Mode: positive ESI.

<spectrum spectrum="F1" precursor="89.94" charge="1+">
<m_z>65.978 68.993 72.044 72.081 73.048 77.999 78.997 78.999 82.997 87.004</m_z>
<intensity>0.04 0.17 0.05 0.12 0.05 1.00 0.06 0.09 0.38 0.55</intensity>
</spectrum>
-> No annotation. Retention time: 3.9 min.

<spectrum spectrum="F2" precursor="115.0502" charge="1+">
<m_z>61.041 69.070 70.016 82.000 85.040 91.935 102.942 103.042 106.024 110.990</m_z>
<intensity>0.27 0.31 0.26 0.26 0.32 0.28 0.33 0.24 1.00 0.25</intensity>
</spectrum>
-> Not annotated. Retention time: 6.4 min.

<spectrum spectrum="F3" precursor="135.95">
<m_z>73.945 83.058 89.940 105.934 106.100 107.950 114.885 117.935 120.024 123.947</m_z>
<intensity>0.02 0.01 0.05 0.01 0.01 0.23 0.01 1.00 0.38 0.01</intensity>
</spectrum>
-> Reads as inorganic or metal-containing ion. (p = 0.80). Retention time: 8.3 min.

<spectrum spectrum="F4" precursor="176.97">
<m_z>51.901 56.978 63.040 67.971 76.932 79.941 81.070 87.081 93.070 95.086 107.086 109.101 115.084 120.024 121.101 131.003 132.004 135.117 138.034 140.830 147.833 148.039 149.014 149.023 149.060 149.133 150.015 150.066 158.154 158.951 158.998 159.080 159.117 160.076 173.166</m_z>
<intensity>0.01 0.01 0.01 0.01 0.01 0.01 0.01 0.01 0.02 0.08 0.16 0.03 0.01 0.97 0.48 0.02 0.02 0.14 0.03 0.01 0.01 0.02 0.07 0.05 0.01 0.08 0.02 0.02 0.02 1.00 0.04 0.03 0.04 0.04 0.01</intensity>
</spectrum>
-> Not annotated. Retention time: 6.3 min.

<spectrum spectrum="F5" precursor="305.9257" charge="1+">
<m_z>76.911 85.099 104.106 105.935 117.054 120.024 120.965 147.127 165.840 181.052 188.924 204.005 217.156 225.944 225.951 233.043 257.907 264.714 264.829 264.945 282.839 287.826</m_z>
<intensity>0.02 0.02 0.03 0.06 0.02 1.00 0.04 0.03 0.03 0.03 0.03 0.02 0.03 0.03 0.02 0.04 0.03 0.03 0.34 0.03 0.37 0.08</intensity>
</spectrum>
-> Reads as inorganic or metal-containing ion. (p = 0.80). Retention time: 8.5 min.

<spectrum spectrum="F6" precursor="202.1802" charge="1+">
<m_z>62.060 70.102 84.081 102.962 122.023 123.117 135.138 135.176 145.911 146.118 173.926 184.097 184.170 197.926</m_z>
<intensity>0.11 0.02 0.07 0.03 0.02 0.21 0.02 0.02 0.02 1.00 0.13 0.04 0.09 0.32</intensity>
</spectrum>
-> No annotation. Retention time: 5.9 min.

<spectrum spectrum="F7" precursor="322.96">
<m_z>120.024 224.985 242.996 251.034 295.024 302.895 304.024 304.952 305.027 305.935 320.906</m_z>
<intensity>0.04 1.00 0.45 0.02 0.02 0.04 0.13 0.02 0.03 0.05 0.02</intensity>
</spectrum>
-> Reads as inorganic or metal-containing ion. (p = 0.80). Retention time: 6.6 min.

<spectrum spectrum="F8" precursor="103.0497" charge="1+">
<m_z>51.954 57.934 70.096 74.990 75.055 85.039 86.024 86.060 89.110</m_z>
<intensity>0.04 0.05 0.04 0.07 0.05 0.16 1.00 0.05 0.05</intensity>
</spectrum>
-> Unassigned. Retention time: 3.7 min.

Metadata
Source given for the study: environmental samples
MS platform: LTQ Orbitrap Velos Pro
Run details: material: stream water; time: day 28; treatment: DBNPA biocide; microcosm type: abiotic; setting: East Elk stream; health: hydraulic fracturing unimpacted
Project: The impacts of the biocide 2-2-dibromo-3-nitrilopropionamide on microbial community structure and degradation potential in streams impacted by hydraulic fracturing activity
